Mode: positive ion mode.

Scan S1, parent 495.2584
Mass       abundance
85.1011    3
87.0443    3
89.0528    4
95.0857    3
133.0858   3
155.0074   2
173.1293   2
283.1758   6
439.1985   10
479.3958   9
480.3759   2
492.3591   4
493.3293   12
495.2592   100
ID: Fragments with one fitting formula: 95.0857 C7H11+, 87.0443 C4H7O2+, 85.1011 C6H13+. Eluted at 430 s.

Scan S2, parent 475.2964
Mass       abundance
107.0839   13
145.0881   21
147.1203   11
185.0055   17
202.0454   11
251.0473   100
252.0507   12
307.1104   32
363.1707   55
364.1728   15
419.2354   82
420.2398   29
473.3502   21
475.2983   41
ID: Ion formula probably C28H44O4P+. Class: Organic phosphoric acids and derivatives. Eluted at 431 s.
Candidates for C28H43O4P [M+H]+, with the chance of each: CC(C)(C)CC(C)(C)c1ccc(OP(=O)(O)Oc2ccc(C(C)(C)CC(C)(C)C)cc2)cc1, p=14%; bis(2,4-ditert-butylphenyl) hydrogen phosphate, CC(C)(C)c1ccc(OP(=O)(O)Oc2ccc(C(C)(C)C)cc2C(C)(C)C)c(C(C)(C)C)c1, p=7%; bis(4-octylphenyl) hydrogen phosphate, CCCCCCCCc1ccc(OP(=O)(O)Oc2ccc(CCCCCCCC)cc2)cc1, p=3%; not listed, p=76%
Assigned peaks: 307.1104 C16H20O4P+ (loss of C12H24); 363.1707 C20H28O4P+ (loss of C8H16); 419.2354 C24H36O4P+ (loss of C4H8); 475.2983 C28H44O4P+ (precursor)

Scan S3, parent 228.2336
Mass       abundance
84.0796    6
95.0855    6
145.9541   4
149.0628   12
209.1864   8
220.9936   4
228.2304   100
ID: Ion formula probably C14H30NO+. This scan alone may not settle the call. Eluted at 433 s.

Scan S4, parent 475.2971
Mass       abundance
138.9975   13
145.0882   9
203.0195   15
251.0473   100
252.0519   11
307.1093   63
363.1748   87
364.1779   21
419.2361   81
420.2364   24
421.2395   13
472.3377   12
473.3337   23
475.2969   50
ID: C28H44O4P+; most likely C28H43O4P as [M+H]+. No structure assigned. This scan alone may not settle the call. Eluted at 433 s.
Candidates for C28H43O4P [M+H]+, with the chance of each: CC(C)(C)CC(C)(C)c1ccc(OP(=O)(O)Oc2ccc(C(C)(C)CC(C)(C)C)cc2)cc1, p=17%; bis(2,4-ditert-butylphenyl) hydrogen phosphate, CC(C)(C)c1ccc(OP(=O)(O)Oc2ccc(C(C)(C)C)cc2C(C)(C)C)c(C(C)(C)C)c1, p=6%; bis(4-octylphenyl) hydrogen phosphate, CCCCCCCCc1ccc(OP(=O)(O)Oc2ccc(CCCCCCCC)cc2)cc1, p=3%; 2-hexyldecyl diphenyl phosphate, CCCCCCCCC(CCCCCC)COP(=O)(Oc1ccccc1)Oc1ccccc1, p=3%; not listed, p=71%
Assigned peaks: 307.1093 C16H20O4P+ (loss of C12H24); 419.2361 C24H36O4P+ (loss of C4H8); 475.2969 C28H44O4P+ (precursor)

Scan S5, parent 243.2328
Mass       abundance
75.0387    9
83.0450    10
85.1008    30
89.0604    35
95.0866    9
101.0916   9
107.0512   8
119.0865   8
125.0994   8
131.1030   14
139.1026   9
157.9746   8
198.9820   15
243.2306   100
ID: Ion formula C15H31O2+; adduct and structure open. This scan alone may not settle the call. Eluted at 434 s.

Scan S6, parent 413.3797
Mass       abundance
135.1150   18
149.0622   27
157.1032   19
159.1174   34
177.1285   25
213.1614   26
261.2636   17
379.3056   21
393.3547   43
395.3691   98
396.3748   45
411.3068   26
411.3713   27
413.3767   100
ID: Ion formula C29H49O+; adduct and structure open. This scan alone may not settle the call. Eluted at 436 s.

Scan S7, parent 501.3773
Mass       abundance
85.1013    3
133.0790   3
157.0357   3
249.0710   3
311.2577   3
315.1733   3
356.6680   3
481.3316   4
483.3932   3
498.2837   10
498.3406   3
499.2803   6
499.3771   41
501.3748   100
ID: Ion formula probably C26H54NaO7+. This ion alone may not settle the call. Eluted at 436 s.

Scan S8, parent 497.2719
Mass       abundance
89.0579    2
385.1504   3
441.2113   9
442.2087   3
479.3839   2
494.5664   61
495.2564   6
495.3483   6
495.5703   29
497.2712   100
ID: Ion formula probably C28H42NaO4S+. This scan alone may not settle the call. Eluted at 436 s.

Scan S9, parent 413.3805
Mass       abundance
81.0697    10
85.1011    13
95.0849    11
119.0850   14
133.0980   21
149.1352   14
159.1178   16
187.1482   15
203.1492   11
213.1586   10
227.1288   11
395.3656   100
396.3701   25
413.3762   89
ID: Fragments with one fitting formula: 119.0850 C9H11+, 95.0849 C7H11+, 85.1011 C6H13+, 81.0697 C6H9+. Eluted at 437 s.

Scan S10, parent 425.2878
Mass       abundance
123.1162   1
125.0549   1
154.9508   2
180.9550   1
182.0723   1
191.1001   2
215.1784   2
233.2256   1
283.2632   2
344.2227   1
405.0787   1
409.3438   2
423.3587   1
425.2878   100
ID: Ion formula probably C22H42NaO6+. This scan alone may not settle the call. Eluted at 438 s.

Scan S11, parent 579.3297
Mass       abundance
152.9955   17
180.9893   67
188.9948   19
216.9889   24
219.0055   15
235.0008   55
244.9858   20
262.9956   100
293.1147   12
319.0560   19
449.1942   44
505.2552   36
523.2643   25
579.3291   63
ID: Ion formula probably C28H52O10P+. Eluted at 439 s.
Assigned peaks: 152.9955 C3H6O5P+; 180.9893 C4H6O6P+; 188.9948 C6H6O5P+; 216.9889 C7H6O6P+; 219.0055 C7H8O6P+; 235.0008 C7H8O7P+; 262.9956 C8H8O8P+; 293.1147 C12H22O6P+; 449.1942 C20H34O9P+ (loss of C8H18O); 505.2552 C24H42O9P+ (loss of C4H10O); 523.2643 C24H44O10P+ (loss of C4H8); 579.3291 C28H52O10P+ (precursor)

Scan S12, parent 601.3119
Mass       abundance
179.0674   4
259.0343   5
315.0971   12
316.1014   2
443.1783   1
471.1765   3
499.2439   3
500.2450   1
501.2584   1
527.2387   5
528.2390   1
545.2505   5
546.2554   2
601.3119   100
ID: C28H51NaO10P+; most likely C28H51O10P as [M+Na]+. No structure assigned. Eluted at 439 s.
Assigned peaks: 179.0674 C8H12NaO3+; 259.0343 C8H13NaO6P+; 443.1783 C19H33NaO8P+ (loss of C9H18O2); 471.1765 C20H33NaO9P+ (loss of C8H18O); 527.2387 C24H41NaO9P+ (loss of C4H10O); 545.2505 C24H43NaO10P+ (loss of C4H8); 601.3119 C28H51NaO10P+ (precursor)

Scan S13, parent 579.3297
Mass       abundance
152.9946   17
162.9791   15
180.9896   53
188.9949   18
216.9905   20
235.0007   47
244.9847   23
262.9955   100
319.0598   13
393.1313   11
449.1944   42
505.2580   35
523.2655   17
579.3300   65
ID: Ion formula probably C28H52O10P+. Eluted at 439 s.
Assigned peaks: 152.9946 C3H6O5P+; 162.9791 C4H4O5P+; 180.9896 C4H6O6P+; 188.9949 C6H6O5P+; 216.9905 C7H6O6P+; 235.0007 C7H8O7P+; 244.9847 C8H6O7P+; 262.9955 C8H8O8P+; 393.1313 C16H26O9P+ (loss of C12H26O); 449.1944 C20H34O9P+ (loss of C8H18O); 505.2580 C24H42O9P+ (loss of C4H10O); 523.2655 C24H44O10P+ (loss of C4H8); 579.3300 C28H52O10P+ (precursor)

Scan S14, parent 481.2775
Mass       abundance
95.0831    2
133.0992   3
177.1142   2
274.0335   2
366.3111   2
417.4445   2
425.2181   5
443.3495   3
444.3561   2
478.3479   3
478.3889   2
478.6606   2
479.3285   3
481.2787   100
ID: Ion formula probably C24H42NaO8+. This ion alone may not settle the call. Eluted at 440 s.

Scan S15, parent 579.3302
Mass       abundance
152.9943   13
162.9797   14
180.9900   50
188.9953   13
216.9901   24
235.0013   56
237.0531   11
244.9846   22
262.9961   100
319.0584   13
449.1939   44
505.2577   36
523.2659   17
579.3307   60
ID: Ion formula probably C28H52O10P+. Eluted at 440 s.
Assigned peaks: 152.9943 C3H6O5P+; 162.9797 C4H4O5P+; 180.9900 C4H6O6P+; 188.9953 C6H6O5P+; 216.9901 C7H6O6P+; 244.9846 C8H6O7P+; 449.1939 C20H34O9P+ (loss of C8H18O); 505.2577 C24H42O9P+ (loss of C4H10O); 523.2659 C24H44O10P+ (loss of C4H8); 579.3307 C28H52O10P+ (precursor)

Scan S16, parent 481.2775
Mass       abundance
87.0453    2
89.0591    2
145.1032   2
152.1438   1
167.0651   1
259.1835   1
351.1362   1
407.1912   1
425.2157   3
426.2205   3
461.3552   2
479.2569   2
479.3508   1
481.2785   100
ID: Ion formula probably C24H42NaO8+. This ion alone may not settle the call. Eluted at 440 s.

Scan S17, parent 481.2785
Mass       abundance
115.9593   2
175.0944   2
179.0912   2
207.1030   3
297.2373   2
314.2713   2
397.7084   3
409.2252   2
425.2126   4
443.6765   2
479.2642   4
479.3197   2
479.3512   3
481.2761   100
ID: Ion formula probably C24H42NaO8+. This ion alone may not settle the call. Eluted at 442 s.

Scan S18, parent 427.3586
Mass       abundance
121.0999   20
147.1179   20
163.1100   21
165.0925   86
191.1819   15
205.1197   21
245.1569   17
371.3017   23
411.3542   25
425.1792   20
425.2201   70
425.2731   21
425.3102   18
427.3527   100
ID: Ion formula C29H47O2+; adduct and structure open. This scan alone may not settle the call. Eluted at 443 s.

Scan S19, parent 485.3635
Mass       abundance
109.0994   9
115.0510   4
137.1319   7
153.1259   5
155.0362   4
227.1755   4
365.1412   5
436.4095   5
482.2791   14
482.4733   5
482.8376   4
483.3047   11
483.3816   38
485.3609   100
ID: Ion formula probably C31H49O4+. This scan alone may not settle the call. Eluted at 443 s.

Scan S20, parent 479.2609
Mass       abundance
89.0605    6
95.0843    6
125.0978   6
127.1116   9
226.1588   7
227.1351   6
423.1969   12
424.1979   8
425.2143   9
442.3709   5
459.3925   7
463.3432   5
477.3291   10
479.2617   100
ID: Ion formula probably C24H40NaO8+. Eluted at 444 s.

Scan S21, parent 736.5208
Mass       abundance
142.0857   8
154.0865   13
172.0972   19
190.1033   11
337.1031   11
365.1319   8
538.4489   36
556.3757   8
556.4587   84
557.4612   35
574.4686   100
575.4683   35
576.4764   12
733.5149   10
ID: Ion formula probably C36H75NNaO12+. This ion alone may not settle the call. Eluted at 445 s.

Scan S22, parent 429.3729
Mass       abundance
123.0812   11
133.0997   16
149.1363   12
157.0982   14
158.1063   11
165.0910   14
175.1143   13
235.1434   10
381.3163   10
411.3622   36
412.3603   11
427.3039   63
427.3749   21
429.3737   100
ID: Ion formula probably C29H49O2+. Eluted at 446 s.

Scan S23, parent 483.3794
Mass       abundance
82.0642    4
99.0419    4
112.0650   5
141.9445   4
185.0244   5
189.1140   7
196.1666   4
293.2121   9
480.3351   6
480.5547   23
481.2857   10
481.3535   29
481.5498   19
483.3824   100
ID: Fragments with one fitting formula: 82.0642 C5H8N+. Eluted at 446 s.

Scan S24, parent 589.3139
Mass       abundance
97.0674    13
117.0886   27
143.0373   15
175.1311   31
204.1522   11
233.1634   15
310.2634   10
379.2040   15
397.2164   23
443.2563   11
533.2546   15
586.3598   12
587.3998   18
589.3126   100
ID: Precursor loses C6H10O4 to 443.2563. Eluted at 447 s.

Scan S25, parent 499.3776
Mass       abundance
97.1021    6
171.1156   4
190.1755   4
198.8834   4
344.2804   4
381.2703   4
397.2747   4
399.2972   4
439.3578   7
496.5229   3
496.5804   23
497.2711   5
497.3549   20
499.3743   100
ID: Ion formula probably C32H51O4+. Eluted at 448 s.

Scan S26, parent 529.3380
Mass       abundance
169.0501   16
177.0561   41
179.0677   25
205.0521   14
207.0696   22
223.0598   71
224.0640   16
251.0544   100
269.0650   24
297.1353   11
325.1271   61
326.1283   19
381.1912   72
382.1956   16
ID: Ion formula probably C28H49O9+. This scan alone may not settle the call. Eluted at 450 s.

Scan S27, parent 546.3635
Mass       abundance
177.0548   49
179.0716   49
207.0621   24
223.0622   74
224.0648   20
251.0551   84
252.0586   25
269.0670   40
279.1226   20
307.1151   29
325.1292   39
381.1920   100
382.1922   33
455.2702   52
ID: Ion formula probably C28H52NO9+. This ion alone may not settle the call. Much of the strong signal is not assigned to this ion. Eluted at 450 s.

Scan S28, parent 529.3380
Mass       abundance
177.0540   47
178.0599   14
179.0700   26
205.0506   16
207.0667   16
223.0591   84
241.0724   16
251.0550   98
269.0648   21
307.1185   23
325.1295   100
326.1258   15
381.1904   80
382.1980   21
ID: Ion formula probably C28H49O9+. Eluted at 451 s.

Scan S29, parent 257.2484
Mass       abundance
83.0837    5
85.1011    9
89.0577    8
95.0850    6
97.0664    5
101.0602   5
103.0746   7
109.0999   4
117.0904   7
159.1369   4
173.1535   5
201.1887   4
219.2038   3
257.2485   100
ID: Ion formula C16H33O2+; adduct and structure open. Possibly formed in the source. Eluted at 452 s.

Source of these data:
Organism: Homo sapiens
Instrument: maXis
Preparation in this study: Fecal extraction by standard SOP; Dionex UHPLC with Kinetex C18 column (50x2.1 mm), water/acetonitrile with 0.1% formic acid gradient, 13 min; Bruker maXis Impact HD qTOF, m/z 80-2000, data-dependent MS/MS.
Material: feces
Title: Danone fermentation study
